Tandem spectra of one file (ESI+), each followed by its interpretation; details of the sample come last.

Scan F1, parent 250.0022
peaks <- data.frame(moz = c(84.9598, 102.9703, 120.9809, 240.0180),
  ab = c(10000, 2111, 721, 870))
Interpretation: Likely inorganic or metal-containing ion. Eluted at 2.6 min.

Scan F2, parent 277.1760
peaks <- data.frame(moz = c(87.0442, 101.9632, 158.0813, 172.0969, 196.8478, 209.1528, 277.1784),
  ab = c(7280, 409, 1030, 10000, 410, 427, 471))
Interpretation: Tentative composition C12H25N2O5+. Eluted at 2.4 min.
Peak formulas, by exact mass: 277.1784 = C12H25N2O5+ (precursor); 172.0969 = C8H14NO3+ (loss of C4H11NO2); 158.0813 = C7H12NO3+ (loss of C5H13NO2); 87.0442 = C4H7O2+ (loss of C8H18N2O3)

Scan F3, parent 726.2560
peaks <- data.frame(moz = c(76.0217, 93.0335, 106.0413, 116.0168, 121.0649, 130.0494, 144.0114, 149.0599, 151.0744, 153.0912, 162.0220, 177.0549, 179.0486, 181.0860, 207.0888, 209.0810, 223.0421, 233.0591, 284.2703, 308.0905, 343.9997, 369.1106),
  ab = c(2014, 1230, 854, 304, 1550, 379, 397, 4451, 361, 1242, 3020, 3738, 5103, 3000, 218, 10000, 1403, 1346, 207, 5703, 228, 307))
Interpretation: Tentative composition C32H44N3O14S+. Likely class: Carboxylic acids and derivatives. Eluted at 2.4 min.
Peak formulas, by exact mass: 308.0905 = C10H18N3O6S+; 223.0421 = C11H11O3S+; 209.0810 = C11H13O4+; 181.0860 = C10H13O3+; 177.0549 = C10H9O3+; 162.0220 = C5H8NO3S+; 153.0912 = C9H13O2+; 149.0599 = C9H9O2+; 121.0649 = C8H9O+; 93.0335 = C6H5O+; 76.0217 = C2H6NS+
Ranked candidates for C32H43N3O14S [M+H]+: COc1cc(C(SCC(NC(=O)CCC(N)C(=O)O)C(=O)NCC(=O)O)C(CO)Oc2c(OC)cc(C=CCO)cc2OC)cc(OC)c1O (in silico): 12%; none of these: 88%

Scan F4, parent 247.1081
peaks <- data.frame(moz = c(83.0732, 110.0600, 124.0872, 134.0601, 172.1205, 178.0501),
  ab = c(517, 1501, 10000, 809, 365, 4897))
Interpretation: Tentative composition C13H15N2O3+. Eluted at 2.7 min.

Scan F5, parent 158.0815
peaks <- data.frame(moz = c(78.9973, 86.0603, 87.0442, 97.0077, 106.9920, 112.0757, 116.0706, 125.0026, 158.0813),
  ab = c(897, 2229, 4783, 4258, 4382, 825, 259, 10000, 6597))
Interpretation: Tentative composition C7H12NO3+. Some main peaks are unassigned, so the spectrum may be mixed. Eluted at 2.8 min.

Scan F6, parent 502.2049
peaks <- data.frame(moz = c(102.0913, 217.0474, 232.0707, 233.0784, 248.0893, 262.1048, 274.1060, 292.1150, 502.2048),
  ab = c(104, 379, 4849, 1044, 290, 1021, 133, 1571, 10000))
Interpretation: Ion C24H33NNaO9+, likely [M+Na]+ of C24H33NO9; structure open. Eluted at 2.4 min.
Peak formulas, by exact mass: 502.2048 = C24H33NNaO9+ (precursor); 292.1150 = C13H19NNaO5+; 262.1048 = C12H17NNaO4+; 248.0893 = C11H15NNaO4+; 233.0784 = C11H14NaO4+; 232.0707 = C11H13NaO4+•; 217.0474 = C10H10NaO4+
Ranked candidates for C24H33NO9 [M+Na]+: COc1cc(C(NCCO)C(CO)Oc2c(OC)cc(C=CCO)cc2OC)cc(OC)c1O (in silico): 20%; none of these: 80%

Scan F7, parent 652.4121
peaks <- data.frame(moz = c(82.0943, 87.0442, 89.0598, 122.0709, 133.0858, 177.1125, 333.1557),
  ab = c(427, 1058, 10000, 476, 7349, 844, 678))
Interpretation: Likely HO-PEG14-OH, OCCOCCOCCOCCOCCOCCOCCOCCOCCOCCOCCOCCOCCOCCO (C28H58O15, [M+NH4]+). Likely class: Organooxygen compounds. Eluted at 2.6 min.
Peak formulas, by exact mass: 333.1557 = C15H25O8+; 177.1125 = C8H17O4+ from *CCOCCOCCOCCO; 133.0858 = C6H13O3+ from *CCOCCOCCO; 89.0598 = C4H9O2+ from *CCOCCO; 87.0442 = C4H7O2+
Ranked candidates for C28H58O15 [M+NH4]+: HO-PEG14-OH, OCCOCCOCCOCCOCCOCCOCCOCCOCCOCCOCCOCCOCCOCCO: 85%; none of these: 15%

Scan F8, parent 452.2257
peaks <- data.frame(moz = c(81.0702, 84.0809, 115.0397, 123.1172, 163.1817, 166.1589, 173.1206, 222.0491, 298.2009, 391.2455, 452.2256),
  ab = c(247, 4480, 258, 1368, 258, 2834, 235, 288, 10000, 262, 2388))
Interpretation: [M+Na]+ of C21H35NO8; best candidate, uncertain: COC(=O)CCC(=O)OCCN1C(C)(C)CC(OC(=O)CCC(=O)OC)CC1(C)C. Eluted at 2.6 min.
Peak formulas, by exact mass: 452.2256 = C21H35NNaO8+ (precursor); 298.2009 = C16H28NO4+ (loss of C5H7NaO4); 166.1589 = C11H20N+; 123.1172 = C9H15+; 84.0809 = C5H10N+
Ranked candidates for C21H35NO8 [M+Na]+: COC(=O)CCC(=O)OCCN1C(C)(C)CC(OC(=O)CCC(=O)OC)CC1(C)C: 52%; none of these: 48%

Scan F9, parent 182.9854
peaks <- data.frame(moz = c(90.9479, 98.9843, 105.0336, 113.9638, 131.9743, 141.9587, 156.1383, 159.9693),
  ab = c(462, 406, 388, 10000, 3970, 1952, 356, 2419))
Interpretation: Likely inorganic or metal-containing ion. Eluted at 2.8 min.

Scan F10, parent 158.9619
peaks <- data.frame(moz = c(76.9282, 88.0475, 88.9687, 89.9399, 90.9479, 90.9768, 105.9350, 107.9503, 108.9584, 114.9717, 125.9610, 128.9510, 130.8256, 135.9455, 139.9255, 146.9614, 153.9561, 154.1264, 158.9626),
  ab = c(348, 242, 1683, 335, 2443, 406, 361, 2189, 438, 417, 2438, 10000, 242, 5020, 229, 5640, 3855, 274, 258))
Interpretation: Likely inorganic or metal-containing ion. Eluted at 2.9 min.

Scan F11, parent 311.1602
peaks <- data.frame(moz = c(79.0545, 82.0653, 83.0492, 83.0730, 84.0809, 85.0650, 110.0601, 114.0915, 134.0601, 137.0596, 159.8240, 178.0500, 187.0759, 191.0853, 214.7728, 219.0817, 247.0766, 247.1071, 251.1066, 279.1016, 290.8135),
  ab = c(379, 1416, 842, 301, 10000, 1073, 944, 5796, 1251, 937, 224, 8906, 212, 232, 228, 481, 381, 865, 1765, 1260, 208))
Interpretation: Tentative composition C15H23N2O5+. This ion alone may not settle the call. Eluted at 2.7 min.
Peak formulas, by exact mass: 247.1071 = C13H15N2O3+ (loss of C2H8O2); 178.0500 = C9H8NO3+ (loss of C6H15NO2); 137.0596 = C8H9O2+ (loss of C7H14N2O3); 134.0601 = C8H8NO+ (loss of C7H15NO4); 114.0915 = C6H12NO+ (loss of C9H11NO4); 110.0601 = C6H8NO+; 85.0650 = C5H9O+; 84.0809 = C5H10N+; 83.0492 = C5H7O+; 82.0653 = C5H8N+

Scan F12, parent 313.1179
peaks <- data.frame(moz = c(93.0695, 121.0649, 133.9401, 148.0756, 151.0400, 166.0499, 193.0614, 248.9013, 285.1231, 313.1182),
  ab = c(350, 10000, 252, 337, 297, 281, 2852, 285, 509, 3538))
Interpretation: Ion C17H17N2O4+, likely [M+H]+ of C17H16N2O4; structure open. This scan alone may not settle the call. Eluted at 2.6 min.
Peak formulas, by exact mass: 313.1182 = C17H17N2O4+ (precursor); 285.1231 = C16H17N2O3+ (loss of CO); 193.0614 = C9H9N2O3+ (loss of C8H8O); 121.0649 = C8H9O+ (loss of C9H8N2O3)
Ranked candidates for C17H16N2O4 [M+H]+: COc1cccc(CNC(=O)Cn2c(=O)oc3ccccc32)c1: 23%; none of these: 77%

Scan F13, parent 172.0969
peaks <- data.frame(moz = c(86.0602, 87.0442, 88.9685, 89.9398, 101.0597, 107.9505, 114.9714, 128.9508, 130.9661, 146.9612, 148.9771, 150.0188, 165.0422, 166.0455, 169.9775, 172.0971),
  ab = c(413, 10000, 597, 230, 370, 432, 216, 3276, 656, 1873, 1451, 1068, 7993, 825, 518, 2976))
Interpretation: Tentative composition C8H14NO3+. Possibly formed in the source. Some main peaks are unassigned, so the spectrum may be mixed. Eluted at 2.5 min.

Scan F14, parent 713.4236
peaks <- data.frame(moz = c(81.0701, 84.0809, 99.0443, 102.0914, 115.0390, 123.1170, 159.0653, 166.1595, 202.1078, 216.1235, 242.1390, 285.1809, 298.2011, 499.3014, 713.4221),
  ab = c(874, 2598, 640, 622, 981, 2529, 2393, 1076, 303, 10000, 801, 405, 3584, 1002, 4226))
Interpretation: Tentative composition C36H61N2O12+. Eluted at 2.6 min.
Peak formulas, by exact mass: 713.4221 = C36H61N2O12+ (precursor); 499.3014 = C25H43N2O8+; 298.2011 = C16H28NO4+; 285.1809 = C14H25N2O4+; 242.1390 = C12H20NO4+; 216.1235 = C10H18NO4+; 166.1595 = C11H20N+; 159.0653 = C7H11O4+; 123.1170 = C9H15+; 115.0390 = C5H7O3+; 102.0914 = C5H12NO+; 99.0443 = C5H7O2+; 84.0809 = C5H10N+; 81.0701 = C6H9+

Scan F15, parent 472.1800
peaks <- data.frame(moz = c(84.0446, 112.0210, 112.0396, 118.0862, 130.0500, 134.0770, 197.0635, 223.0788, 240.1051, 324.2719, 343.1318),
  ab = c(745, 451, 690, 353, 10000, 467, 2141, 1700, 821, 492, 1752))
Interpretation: Fragments with one fitting formula: 130.0500 C5H8NO3+, 112.0396 C5H6NO2+, 84.0446 C4H6NO+. Tentative formulas, best first: C25H30NO6S+ (89% of fragment height). Eluted at 2.8 min.

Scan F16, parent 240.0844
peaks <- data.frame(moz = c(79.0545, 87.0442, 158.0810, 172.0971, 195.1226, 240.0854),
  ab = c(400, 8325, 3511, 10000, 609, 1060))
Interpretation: Fragments with one fitting formula: 172.0971 C8H14NO3+, 87.0442 C4H7O2+. Tentative formulas, best first: C9H15NNaO5+ (92% of fragment height). Eluted at 2.5 min.

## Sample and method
Source: Zea mays
Acquired on: Q-Exactive
Preparation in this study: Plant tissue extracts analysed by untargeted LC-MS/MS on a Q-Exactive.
Treatment: uninoculated control
Time: time point T3
Material: root
Dataset: Corn Time Laps II
Repository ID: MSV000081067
